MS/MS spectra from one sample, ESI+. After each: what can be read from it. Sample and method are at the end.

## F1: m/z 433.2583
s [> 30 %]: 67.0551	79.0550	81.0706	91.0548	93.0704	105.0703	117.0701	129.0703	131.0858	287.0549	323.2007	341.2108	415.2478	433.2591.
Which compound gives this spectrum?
Ion formula C25H37O6+; adduct and structure open. CE 27.5.
Peak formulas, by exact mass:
- 67.0551 = C5H7+
- 79.0550 = C6H7+
- 81.0706 = C6H9+
- 91.0548 = C7H7+
- 93.0704 = C7H9+
- 105.0703 = C8H9+
- 117.0701 = C9H9+
- 129.0703 = C10H9+
- 131.0858 = C10H11+
- 323.2007 = C22H27O2+
- 415.2478 = C25H35O5+
- 433.2591 = precursor

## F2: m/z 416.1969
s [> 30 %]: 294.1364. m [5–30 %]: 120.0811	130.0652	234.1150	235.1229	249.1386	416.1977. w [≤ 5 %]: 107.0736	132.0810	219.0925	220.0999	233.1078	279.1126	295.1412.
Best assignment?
Low-mass fragments fit 130.0652 C9H8N+, 120.0811 C8H10N+. CE 27.5.

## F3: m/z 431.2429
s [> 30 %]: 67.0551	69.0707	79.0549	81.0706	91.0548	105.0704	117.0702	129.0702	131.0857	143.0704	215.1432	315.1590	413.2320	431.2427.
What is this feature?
Ion formula C25H35O6+; adduct and structure open. CE 27.5.
Peak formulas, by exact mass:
- 67.0551 = C5H7+
- 69.0707 = C5H9+
- 79.0549 = C6H7+
- 81.0706 = C6H9+
- 91.0548 = C7H7+
- 105.0704 = C8H9+
- 117.0702 = C9H9+
- 129.0702 = C10H9+
- 131.0857 = C10H11+
- 143.0704 = C7H11O3+
- 215.1432 = C15H19O+
- 315.1590 = C19H23O4+
- 431.2427 = precursor

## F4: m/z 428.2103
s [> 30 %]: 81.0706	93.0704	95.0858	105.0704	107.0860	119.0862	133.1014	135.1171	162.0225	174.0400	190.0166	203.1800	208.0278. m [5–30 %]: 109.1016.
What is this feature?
Tentative composition C21H34NO6S+. CE 27.5.
Peak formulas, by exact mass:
- 81.0706 = C6H9+
- 93.0704 = C7H9+
- 95.0858 = C7H11+
- 105.0704 = C8H9+
- 107.0860 = C8H11+
- 109.1016 = C8H13+
- 119.0862 = C9H11+
- 133.1014 = C10H13+
- 135.1171 = C10H15+
- 162.0225 = C5H8NO3S+
- 174.0400 = C6H8NO5+
- 190.0166 = C6H8NO4S+
- 203.1800 = C15H23+
- 208.0278 = C6H10NO5S+

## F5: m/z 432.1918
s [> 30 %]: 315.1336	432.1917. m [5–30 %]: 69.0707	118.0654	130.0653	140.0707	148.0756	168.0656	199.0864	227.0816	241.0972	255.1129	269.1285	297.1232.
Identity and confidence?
Tentative composition C25H26N3O4+. CE 27.5.
Peak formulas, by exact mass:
- 69.0707 = C5H9+
- 118.0654 = C8H8N+
- 130.0653 = C9H8N+
- 140.0707 = C7H10NO2+
- 148.0756 = C9H10NO+
- 168.0656 = C8H10NO3+
- 199.0864 = C12H11N2O+
- 227.0816 = C13H11N2O2+
- 241.0972 = C14H13N2O2+
- 255.1129 = C15H15N2O2+
- 269.1285 = C16H17N2O2+
- 297.1232 = C17H17N2O3+
- 432.1917 = precursor

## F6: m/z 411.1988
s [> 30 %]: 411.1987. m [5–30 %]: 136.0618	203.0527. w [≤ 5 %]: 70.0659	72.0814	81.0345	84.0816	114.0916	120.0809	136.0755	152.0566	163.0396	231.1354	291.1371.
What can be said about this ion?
Mass differences fit C6H12O6 to 231.1354. Low-mass fragments fit 136.0618 C5H6N5+, 120.0809 C8H10N+, 114.0916 C6H12NO+, 72.0814 C4H10N+. Commonly read as 136.0618 (protonated adenine), 120.0809 (phenylalanine immonium), though other structures fit. CE 27.5.

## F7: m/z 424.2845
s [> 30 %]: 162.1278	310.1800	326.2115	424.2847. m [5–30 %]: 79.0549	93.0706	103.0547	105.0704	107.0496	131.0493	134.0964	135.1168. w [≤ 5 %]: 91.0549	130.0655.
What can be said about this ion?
C27H38NO3+; most likely C27H37NO3 as [M+H]+. No structure assigned. CE 27.5.
Peak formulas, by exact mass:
- 79.0549 = C6H7+
- 91.0549 = C7H7+
- 93.0706 = C7H9+
- 103.0547 = C8H7+
- 105.0704 = C8H9+
- 107.0496 = C7H7O+
- 130.0655 = C9H8N+
- 131.0493 = C9H7O+
- 134.0964 = C9H12N+
- 135.1168 = C10H15+
- 162.1278 = C11H16N+
- 310.1800 = C20H24NO2+
- 326.2115 = C21H28NO2+
- 424.2847 = precursor

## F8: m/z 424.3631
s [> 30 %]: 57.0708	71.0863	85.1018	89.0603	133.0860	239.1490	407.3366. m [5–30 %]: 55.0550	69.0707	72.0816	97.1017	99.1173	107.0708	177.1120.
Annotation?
[M+NH4]+ of C22H46O6; a weak lead is Laureth-5, CCCCCCCCCCCCOCCOCCOCCOCCOCCO or something close to it. Class: Organooxygen compounds. CE 27.5.
Structure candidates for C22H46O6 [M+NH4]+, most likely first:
- Laureth-5, CCCCCCCCCCCCOCCOCCOCCOCCOCCO: 0.69
- CCCCCC(C)CCCCCOCCOCCOCCOCCOCCO: 0.07
- CCCCCCCCC(C)CCOCCOCCOCCOCCOCCO: 0.06
- CCCCCCC(C)CCCCOCCOCCOCCOCCOCCO: 0.03
- not listed: 0.15
Peak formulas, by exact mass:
- 55.0550 = C4H7+
- 57.0708 = C4H9+
- 69.0707 = C5H9+
- 71.0863 = C5H11+
- 85.1018 = C6H13+
- 97.1017 = C7H13+
- 99.1173 = C7H15+
- 107.0708 = C4H11O3+
- 239.1490 = C10H23O6+
- 407.3366 = C22H47O6+

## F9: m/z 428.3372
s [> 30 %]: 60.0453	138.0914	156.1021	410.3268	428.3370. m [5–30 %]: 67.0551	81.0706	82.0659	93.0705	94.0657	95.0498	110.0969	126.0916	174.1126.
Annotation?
Tentative composition C24H46NO5+. CE 27.5.
Peak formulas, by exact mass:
- 60.0453 = C2H6NO+
- 67.0551 = C5H7+
- 81.0706 = C6H9+
- 82.0659 = C5H8N+
- 93.0705 = C7H9+
- 94.0657 = C6H8N+
- 95.0498 = C6H7O+
- 110.0969 = C7H12N+
- 126.0916 = C7H12NO+
- 138.0914 = C8H12NO+
- 156.1021 = C8H14NO2+
- 174.1126 = C8H16NO3+
- 410.3268 = C24H44NO4+
- 428.3370 = precursor

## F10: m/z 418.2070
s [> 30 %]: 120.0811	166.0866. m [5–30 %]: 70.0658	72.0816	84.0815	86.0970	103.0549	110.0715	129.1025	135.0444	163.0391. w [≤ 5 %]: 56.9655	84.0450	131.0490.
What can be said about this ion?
Low-mass fragments fit 166.0866 C9H12NO2+, 129.1025 C6H13N2O+, 120.0811 C8H10N+, 110.0715 C5H8N3+, 103.0549 C8H7+, 86.0970 C5H12N+, 84.0815 C5H10N+. Commonly read as 120.0811 (phenylalanine immonium), 86.0970 (leucine or isoleucine immonium), though other structures fit. CE 27.5.

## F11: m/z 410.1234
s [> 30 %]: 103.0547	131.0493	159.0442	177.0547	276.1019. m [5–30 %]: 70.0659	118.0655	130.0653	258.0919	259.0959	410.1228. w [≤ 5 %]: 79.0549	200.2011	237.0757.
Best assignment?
Tentative composition C22H20NO7+. CE 27.5.
Peak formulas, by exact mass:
- 70.0659 = C4H8N+
- 79.0549 = C6H7+
- 103.0547 = C8H7+
- 118.0655 = C8H8N+
- 130.0653 = C9H8N+
- 131.0493 = C9H7O+
- 159.0442 = C10H7O2+
- 177.0547 = C10H9O3+
- 237.0757 = C12H13O5+
- 258.0919 = C18H12NO+
- 276.1019 = C18H14NO2+
- 410.1228 = precursor

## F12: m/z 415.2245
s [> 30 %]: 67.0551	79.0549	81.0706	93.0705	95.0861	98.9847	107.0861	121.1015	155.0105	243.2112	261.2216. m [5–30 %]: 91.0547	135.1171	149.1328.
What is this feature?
Candidate ion formulas, none certain: C21H36O6P+ (83% of fragment height); C26H32NaO3+ (83% of fragment height). If right, neutral C21H35O6P, [M+H]+. If C21H36O6P+: main product ions: 261.2216 C18H29O+, 243.2112 C18H27+, 155.0105 C3H8O5P+, 149.1328 C11H17+, 135.1171 C10H15+, 121.1015 C9H13+, 107.0861 C8H11+, 98.9847 H4O4P+, 95.0861 C7H11+, 93.0705 C7H9+, 91.0547 C7H7+, 81.0706 C6H9+, 79.0549 C6H7+, 67.0551 C5H7+. CE 27.5.

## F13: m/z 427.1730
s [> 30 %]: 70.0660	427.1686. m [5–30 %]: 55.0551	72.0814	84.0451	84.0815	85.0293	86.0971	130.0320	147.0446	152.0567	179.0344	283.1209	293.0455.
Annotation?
Low-mass fragments fit 86.0971 C5H12N+, 84.0451 C4H6NO+, 72.0814 C4H10N+. Commonly read as 86.0971 (leucine or isoleucine immonium), 84.0451 (glutamate or glutamine fragment), though other structures fit. CE 27.5.

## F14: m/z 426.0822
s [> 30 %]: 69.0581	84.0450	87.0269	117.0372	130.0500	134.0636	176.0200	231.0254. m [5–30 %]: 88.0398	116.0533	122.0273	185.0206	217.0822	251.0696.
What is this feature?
Low-mass fragments fit 130.0500 C5H8NO3+, 88.0398 C3H6NO2+, 84.0450 C4H6NO+. Commonly read as 84.0450 (glutamate or glutamine fragment), though other structures fit. CE 27.5.

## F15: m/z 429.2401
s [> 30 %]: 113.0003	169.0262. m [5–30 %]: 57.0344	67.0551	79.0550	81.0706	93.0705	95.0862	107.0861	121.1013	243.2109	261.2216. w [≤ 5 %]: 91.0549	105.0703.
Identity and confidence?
Candidate ion formulas, none certain: C22H38O6P+ (82% of fragment height); C27H34NaO3+ (82% of fragment height). If right, neutral C22H37O6P, [M+H]+. If C22H38O6P+: fragments: 261.2216 C18H29O+, 243.2109 C18H27+, 169.0262 C4H10O5P+, 121.1013 C9H13+, 113.0003 CH6O4P+, 107.0861 C8H11+, 105.0703 C8H9+, 95.0862 C7H11+, 93.0705 C7H9+, 91.0549 C7H7+, 81.0706 C6H9+, 79.0550 C6H7+, 67.0551 C5H7+, 57.0344 C3H5O+. CE 27.5.

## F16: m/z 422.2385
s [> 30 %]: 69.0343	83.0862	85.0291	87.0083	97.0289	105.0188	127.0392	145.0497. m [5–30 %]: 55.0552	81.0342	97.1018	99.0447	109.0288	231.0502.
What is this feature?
C19H36NO9+; most likely C19H32O9 as [M+NH4]+. No structure assigned. CE 27.5.
Structure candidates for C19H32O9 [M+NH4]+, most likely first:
- CC(C)=CCCC(C)CCOC1OC(COC(=O)CC(=O)O)C(O)C(O)C1O: 0.34
- not listed: 0.66
Peak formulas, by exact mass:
- 55.0552 = C4H7+
- 69.0343 = C4H5O+
- 81.0342 = C5H5O+
- 83.0862 = C6H11+
- 85.0291 = C4H5O2+
- 87.0083 = C3H3O3+
- 97.0289 = C5H5O2+
- 97.1018 = C7H13+
- 99.0447 = C5H7O2+
- 105.0188 = C3H5O4+
- 109.0288 = C6H5O2+
- 127.0392 = C6H7O3+
- 145.0497 = C6H9O4+
- 231.0502 = C9H11O7+

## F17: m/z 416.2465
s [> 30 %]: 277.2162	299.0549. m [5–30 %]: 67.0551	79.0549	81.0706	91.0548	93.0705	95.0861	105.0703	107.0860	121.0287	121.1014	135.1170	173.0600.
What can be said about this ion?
Ion formula C21H38NO5S+; adduct and structure open. CE 27.5.
Peak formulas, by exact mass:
- 67.0551 = C5H7+
- 79.0549 = C6H7+
- 81.0706 = C6H9+
- 91.0548 = C7H7+
- 93.0705 = C7H9+
- 95.0861 = C7H11+
- 105.0703 = C8H9+
- 107.0860 = C8H11+
- 121.0287 = C7H5O2+
- 121.1014 = C9H13+
- 135.1170 = C10H15+
- 173.0600 = C11H9O2+
- 277.2162 = C18H29O2+

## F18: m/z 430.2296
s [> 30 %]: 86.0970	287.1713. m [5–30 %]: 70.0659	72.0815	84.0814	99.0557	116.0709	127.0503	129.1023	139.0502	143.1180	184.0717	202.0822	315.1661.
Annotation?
Low-mass fragments fit 143.1180 C7H15N2O+, 139.0502 C6H7N2O2+, 129.1023 C6H13N2O+, 127.0503 C5H7N2O2+, 116.0709 C5H10NO2+, 99.0557 C4H7N2O+, 86.0970 C5H12N+, 84.0814 C5H10N+. Candidate ion formulas, none certain: C18H32N5O7+ (77% of fragment height). CE 27.5.

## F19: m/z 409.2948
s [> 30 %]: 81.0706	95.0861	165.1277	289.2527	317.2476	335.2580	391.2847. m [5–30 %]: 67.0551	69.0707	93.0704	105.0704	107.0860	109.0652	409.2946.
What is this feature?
C24H41O5+; most likely C24H40O5 as [M+H]+. No structure assigned. Class: Fatty Acyls. CE 27.5.
Peak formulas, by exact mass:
- 67.0551 = C5H7+
- 69.0707 = C5H9+
- 81.0706 = C6H9+
- 93.0704 = C7H9+
- 95.0861 = C7H11+
- 105.0704 = C8H9+
- 107.0860 = C8H11+
- 109.0652 = C7H9O+
- 165.1277 = C11H17O+
- 289.2527 = C20H33O+
- 317.2476 = C21H33O2+
- 335.2580 = C21H35O3+
- 391.2847 = C24H39O4+
- 409.2946 = precursor

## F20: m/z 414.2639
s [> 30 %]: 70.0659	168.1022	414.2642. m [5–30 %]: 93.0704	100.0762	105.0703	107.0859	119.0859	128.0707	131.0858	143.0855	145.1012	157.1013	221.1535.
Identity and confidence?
C25H36NO4+; most likely C25H35NO4 as [M+H]+. No structure assigned. CE 27.5.
Peak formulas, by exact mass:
- 70.0659 = C4H8N+
- 93.0704 = C7H9+
- 100.0762 = C5H10NO+
- 105.0703 = C8H9+
- 107.0859 = C8H11+
- 119.0859 = C9H11+
- 128.0707 = C6H10NO2+
- 131.0858 = C10H11+
- 143.0855 = C11H11+
- 145.1012 = C11H13+
- 157.1013 = C12H13+
- 168.1022 = C9H14NO2+
- 221.1535 = C14H21O2+
- 414.2642 = precursor

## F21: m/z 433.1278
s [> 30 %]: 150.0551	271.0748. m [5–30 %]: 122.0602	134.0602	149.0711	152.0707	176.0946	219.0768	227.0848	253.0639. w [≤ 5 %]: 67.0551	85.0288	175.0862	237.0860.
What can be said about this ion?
Mass differences fit C6H10O5 to 271.0748. Low-mass fragments fit 152.0707 C8H10NO2+, 150.0551 C8H8NO2+, 149.0711 C8H9N2O+, 122.0602 C7H8NO+. Candidate ion formulas, none certain: C17H25N2O9S+ (84% of fragment height). CE 27.5.

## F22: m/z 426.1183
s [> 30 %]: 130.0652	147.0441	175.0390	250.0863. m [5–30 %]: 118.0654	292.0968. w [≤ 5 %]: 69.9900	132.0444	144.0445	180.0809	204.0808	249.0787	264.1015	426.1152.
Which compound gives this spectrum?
Tentative composition C22H20NO8+. CE 27.5.
Peak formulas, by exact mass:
- 118.0654 = C8H8N+
- 130.0652 = C9H8N+
- 147.0441 = C9H7O2+
- 175.0390 = C10H7O3+
- 180.0809 = C13H10N+
- 250.0863 = C16H12NO2+
- 292.0968 = C18H14NO3+
- 426.1152 = precursor

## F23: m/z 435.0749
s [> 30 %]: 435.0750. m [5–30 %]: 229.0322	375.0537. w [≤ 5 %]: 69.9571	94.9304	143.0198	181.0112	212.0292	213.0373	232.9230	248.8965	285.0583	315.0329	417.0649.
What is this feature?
Tentative composition C14H20NaO14+. CE 27.5.
Peak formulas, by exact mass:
- 143.0198 = C2H7O7+
- 181.0112 = C6H6NaO5+
- 213.0373 = C7H10NaO6+
- 229.0322 = C7H10NaO7+
- 285.0583 = C10H14NaO8+
- 315.0329 = C10H12NaO10+
- 375.0537 = C12H16NaO12+
- 417.0649 = C14H18NaO13+
- 435.0750 = precursor

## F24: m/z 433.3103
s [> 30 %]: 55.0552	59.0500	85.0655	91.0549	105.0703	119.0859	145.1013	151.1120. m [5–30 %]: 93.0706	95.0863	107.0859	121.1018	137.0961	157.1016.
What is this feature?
Tentative composition C30H41O2+. Class: Prenol lipids. CE 27.5.
Structure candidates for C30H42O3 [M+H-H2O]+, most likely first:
- CC(C=CC=C(C)C=CC1=C(C)CC(O)CC1(C)C)=CC=CC=C(C)C=CC(=O)C(C)(C)O: 0.06
- CC(C=CC=C(C)C=CC12OC1(C)CC(O)CC2(C)C)=CC=CC=C(C)C=CC=C(C)CO (in silico): 0.05
- not listed: 0.89
Peak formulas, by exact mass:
- 55.0552 = C4H7+
- 59.0500 = C3H7O+
- 85.0655 = C5H9O+
- 91.0549 = C7H7+
- 93.0706 = C7H9+
- 95.0863 = C7H11+
- 105.0703 = C8H9+
- 107.0859 = C8H11+
- 119.0859 = C9H11+
- 121.1018 = C9H13+
- 137.0961 = C9H13O+
- 145.1013 = C11H13+
- 151.1120 = C10H15O+
- 157.1016 = C12H13+

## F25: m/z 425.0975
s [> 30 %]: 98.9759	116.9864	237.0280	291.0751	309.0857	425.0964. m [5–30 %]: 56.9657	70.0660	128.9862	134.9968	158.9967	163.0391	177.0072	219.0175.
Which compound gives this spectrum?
Likely metal adduct ion. CE 27.5.

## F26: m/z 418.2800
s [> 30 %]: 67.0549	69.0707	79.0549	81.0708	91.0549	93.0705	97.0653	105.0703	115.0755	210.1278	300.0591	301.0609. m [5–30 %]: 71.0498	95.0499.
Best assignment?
Tentative composition C21H40NO7+. CE 27.5.
Peak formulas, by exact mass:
- 67.0549 = C5H7+
- 69.0707 = C5H9+
- 71.0498 = C4H7O+
- 79.0549 = C6H7+
- 81.0708 = C6H9+
- 91.0549 = C7H7+
- 93.0705 = C7H9+
- 95.0499 = C6H7O+
- 97.0653 = C6H9O+
- 105.0703 = C8H9+
- 115.0755 = C6H11O2+
- 210.1278 = C15H16N+

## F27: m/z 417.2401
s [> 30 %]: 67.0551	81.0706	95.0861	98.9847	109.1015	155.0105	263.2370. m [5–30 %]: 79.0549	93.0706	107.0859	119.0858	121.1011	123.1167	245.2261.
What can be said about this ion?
Tentative composition C21H38O6P+. CE 27.5.
Structure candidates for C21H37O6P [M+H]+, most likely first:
- CPA(18:2(9Z,12Z)/0:0), CCCCCC=CCC=CCCCCCCCC(=O)OCC1COP(=O)(O)O1: 0.43
- not listed: 0.57
Peak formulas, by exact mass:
- 67.0551 = C5H7+
- 79.0549 = C6H7+
- 81.0706 = C6H9+
- 93.0706 = C7H9+
- 95.0861 = C7H11+
- 98.9847 = H4O4P+
- 107.0859 = C8H11+
- 109.1015 = C8H13+
- 119.0858 = C9H11+
- 121.1011 = C9H13+
- 123.1167 = C9H15+
- 155.0105 = C3H8O5P+
- 245.2261 = C18H29+
- 263.2370 = C18H31O+

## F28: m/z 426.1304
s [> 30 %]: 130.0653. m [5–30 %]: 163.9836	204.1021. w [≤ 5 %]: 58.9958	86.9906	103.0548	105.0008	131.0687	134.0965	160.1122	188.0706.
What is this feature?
Candidate ion formulas, none certain: C22H24N3O2S2+ (88% of fragment height). If right, neutral C22H23N3O2S2, [M+H]+. If C22H24N3O2S2+: fragment formulas: 204.1021 C12H14NO2+, 163.9836 C4H6NO2S2+, 134.0965 C9H12N+, 130.0653 C9H8N+. CE 27.5.

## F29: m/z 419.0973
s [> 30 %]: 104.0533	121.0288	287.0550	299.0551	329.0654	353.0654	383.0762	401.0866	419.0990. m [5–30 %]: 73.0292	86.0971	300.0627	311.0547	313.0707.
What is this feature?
Mass differences fit H2O to 401.0866, 2 H2O to 383.0762, C5H8O4 to 287.0550. Low-mass fragments fit 86.0971 C5H12N+. Commonly read as 86.0971 (leucine or isoleucine immonium), though other structures fit. CE 27.5.

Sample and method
Organism listed for the study: Raphanus sativus
Acquired on: Q Exactive
Title: Reference metabolome of Raphanus sativus, several tissues, redundant spectra removed
